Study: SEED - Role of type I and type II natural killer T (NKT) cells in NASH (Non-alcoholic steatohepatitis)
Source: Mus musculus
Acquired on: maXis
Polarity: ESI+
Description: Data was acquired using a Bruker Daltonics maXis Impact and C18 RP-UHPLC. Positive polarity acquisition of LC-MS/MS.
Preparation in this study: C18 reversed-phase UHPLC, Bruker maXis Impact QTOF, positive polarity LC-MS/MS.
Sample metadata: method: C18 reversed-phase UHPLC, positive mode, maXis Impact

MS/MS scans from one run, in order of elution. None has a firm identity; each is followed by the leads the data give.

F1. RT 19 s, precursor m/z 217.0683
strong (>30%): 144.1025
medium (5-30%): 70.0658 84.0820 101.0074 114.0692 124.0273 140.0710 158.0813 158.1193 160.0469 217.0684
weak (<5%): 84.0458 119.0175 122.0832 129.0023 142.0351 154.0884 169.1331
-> Low-mass fragments fit 140.0710 C7H10NO2+, 70.0658 C4H8N+. No confident formula. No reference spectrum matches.

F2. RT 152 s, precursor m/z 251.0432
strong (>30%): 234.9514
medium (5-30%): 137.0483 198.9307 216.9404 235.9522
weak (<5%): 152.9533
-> Reads as inorganic or metal-containing ion.

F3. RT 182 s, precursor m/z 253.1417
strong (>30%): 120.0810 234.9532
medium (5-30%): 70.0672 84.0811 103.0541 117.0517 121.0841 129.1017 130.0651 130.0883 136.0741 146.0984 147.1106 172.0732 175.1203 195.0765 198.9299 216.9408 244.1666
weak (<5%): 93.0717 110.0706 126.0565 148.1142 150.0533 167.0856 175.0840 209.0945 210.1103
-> Low-mass fragments fit 130.0651 C9H8N+, 120.0810 C8H10N+, 103.0541 C8H7+, 84.0811 C5H10N+. Commonly read as 120.0810 (phenylalanine immonium), though other structures fit. No confident formula. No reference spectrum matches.

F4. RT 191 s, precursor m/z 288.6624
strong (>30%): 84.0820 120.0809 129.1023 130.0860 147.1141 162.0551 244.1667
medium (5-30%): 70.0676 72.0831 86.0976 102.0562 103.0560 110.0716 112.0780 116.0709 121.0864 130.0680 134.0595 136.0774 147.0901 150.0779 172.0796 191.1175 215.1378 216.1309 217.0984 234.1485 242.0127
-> No confident formula. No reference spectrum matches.

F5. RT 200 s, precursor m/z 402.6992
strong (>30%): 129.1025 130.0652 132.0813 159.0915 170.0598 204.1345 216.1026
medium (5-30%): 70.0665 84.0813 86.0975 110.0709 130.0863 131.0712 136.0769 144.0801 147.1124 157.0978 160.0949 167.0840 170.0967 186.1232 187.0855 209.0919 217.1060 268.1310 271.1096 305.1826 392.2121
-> Low-mass fragments fit 170.0967 C12H12N+, 157.0978 C7H13N2O2+, 136.0769 C8H10NO+, 132.0813 C9H10N+, 130.0652 C9H8N+, 84.0813 C5H10N+. Commonly read as 130.0652 (indole methylene), 84.0813 (lysine or pipecolate immonium), though other structures fit. No confident formula. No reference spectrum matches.

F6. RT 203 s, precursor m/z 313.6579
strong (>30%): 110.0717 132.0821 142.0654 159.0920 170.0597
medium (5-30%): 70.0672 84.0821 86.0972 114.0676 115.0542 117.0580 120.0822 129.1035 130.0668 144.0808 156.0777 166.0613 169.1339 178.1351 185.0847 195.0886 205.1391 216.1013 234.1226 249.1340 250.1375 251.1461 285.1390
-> Low-mass fragments fit 110.0717 C5H8N3+, 86.0972 C5H12N+. Commonly read as 110.0717 (histidine immonium), 86.0972 (leucine or isoleucine immonium), though other structures fit. No confident formula. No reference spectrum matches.

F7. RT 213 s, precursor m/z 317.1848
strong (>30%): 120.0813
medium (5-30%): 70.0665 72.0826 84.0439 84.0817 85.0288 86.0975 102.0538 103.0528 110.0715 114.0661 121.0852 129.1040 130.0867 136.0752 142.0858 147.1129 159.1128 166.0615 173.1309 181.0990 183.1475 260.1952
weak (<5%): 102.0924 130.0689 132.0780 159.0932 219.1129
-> Low-mass fragments fit 147.1129 C6H15N2O2+, 130.0867 C6H12NO2+, 120.0813 C8H10N+, 114.0661 C4H8N3O+, 110.0715 C5H8N3+, 86.0975 C5H12N+, 85.0288 C4H5O2+, 84.0817 C5H10N+. Commonly read as 120.0813 (phenylalanine immonium), 86.0975 (leucine or isoleucine immonium), though other structures fit. No confident formula. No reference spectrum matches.

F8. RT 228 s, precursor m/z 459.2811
strong (>30%): 86.0979 136.0769 [C8H10NO+] 201.1239 [C9H17N2O3+] 215.1391 [C10H19N2O3+] 229.1185 [C10H17N2O4+]
medium (5-30%): 70.0679 72.0825 102.0555 [C4H8NO2+] 110.0712 [C5H8N3+] 116.0709 [C5H10NO2+] 120.0809 [C8H10N+] 129.1037 [C6H13N2O+] 130.0901 156.0778 [C6H10N3O2+] 159.0911 169.1342 [C9H17N2O+] 183.1144 [C9H15N2O2+] 185.1615 187.1432 197.1261 [C5H17N4O4+] 202.1267 211.1048 [C5H15N4O5+] 229.1543 230.1193 231.1690 243.1329 260.1380 265.1176
-> Ion C21H39N4O7+, likely [M+H]+ of C21H38N4O7; structure open.

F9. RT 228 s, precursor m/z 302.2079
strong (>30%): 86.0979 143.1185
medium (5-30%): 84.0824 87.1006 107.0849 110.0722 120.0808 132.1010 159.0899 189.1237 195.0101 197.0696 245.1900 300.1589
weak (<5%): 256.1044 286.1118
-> Best ion formula, uncertain: C14H28N3O4+. A better scan would help confirm this.

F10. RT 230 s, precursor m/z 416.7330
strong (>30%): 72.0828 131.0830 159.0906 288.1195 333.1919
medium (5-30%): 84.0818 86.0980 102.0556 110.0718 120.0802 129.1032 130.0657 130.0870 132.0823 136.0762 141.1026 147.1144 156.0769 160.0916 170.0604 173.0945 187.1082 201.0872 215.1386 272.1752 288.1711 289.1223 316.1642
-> Low-mass fragments fit 156.0769 C6H10N3O2+, 141.1026 C7H13N2O+, 136.0762 C8H10NO+, 130.0870 C6H12NO2+, 130.0657 C9H8N+, 129.1032 C6H13N2O+, 110.0718 C5H8N3+, 102.0556 C4H8NO2+. No confident formula. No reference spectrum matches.

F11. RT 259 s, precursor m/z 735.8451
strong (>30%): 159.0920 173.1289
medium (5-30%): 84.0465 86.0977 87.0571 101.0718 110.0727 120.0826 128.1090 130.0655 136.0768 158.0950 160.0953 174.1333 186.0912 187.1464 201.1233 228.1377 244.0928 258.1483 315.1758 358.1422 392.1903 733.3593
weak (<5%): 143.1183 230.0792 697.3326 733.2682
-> Low-mass fragments fit 159.0920 C10H11N2+, 136.0768 C8H10NO+, 130.0655 C9H8N+, 101.0718 C4H9N2O+. Commonly read as 159.0920 (tryptophan immonium), 136.0768 (tyrosine immonium), 130.0655 (indole methylene), though other structures fit. No confident formula. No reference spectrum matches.

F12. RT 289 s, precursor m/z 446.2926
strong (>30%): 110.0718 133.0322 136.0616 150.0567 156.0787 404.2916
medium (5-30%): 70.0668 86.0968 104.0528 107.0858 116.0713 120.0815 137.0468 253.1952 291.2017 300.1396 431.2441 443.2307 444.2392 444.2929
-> Best ion formula, uncertain: C26H40NO5+. This ion alone may not settle the call.

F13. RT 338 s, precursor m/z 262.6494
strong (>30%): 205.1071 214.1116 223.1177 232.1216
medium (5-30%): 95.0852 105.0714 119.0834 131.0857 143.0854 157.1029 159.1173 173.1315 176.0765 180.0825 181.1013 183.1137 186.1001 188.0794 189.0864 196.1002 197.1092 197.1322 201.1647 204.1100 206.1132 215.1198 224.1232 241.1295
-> No confident formula. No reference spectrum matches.

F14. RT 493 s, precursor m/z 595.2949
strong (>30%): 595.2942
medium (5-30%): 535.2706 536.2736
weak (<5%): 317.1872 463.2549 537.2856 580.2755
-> Precursor loses C5H8O4 to 463.2549. No confident formula. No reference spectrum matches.

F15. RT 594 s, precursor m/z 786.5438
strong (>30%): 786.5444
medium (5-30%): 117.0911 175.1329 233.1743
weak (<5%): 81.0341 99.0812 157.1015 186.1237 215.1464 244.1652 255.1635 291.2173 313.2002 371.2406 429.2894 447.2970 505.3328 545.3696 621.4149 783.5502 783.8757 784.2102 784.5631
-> Low-mass fragments fit 157.1015 C12H13+, 99.0812 C6H11O+, 81.0341 C5H5O+. No confident formula. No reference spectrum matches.

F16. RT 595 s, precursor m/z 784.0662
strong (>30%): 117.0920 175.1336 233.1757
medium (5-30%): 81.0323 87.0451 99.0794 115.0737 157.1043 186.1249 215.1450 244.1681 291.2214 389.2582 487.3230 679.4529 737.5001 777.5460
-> Low-mass fragments fit 117.0920 C6H13O2+, 87.0451 C4H7O2+. No confident formula. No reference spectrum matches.

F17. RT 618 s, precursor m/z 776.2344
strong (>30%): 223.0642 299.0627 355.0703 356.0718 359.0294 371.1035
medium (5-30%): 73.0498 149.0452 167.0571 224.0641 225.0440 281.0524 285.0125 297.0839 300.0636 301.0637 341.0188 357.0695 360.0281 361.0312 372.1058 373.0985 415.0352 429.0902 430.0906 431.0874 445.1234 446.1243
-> Low-mass fragments fit 167.0571 C6H7N4O2+, 149.0452 C5H9O5+. No confident formula. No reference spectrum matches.
